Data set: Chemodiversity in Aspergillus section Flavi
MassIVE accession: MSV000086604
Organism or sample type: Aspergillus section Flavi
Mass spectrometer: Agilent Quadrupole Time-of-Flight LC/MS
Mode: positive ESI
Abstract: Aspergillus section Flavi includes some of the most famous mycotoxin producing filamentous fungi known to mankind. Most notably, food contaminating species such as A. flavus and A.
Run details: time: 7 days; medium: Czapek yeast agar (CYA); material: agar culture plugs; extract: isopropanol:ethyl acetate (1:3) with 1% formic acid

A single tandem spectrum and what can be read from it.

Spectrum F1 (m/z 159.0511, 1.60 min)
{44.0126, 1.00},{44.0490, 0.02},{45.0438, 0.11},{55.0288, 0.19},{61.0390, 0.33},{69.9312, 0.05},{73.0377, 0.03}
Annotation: [M+H]+ of C4H6N4O3, probably Allantoin, NC(=O)NC1N=C(O)N=C1O.
Possible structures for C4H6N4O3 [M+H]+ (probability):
- Allantoin, NC(=O)NC1N=C(O)N=C1O (0.74)
- none of these (0.26)
Assigned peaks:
- 44.0126 = CH2NO+
- 55.0288 = C2H3N2+
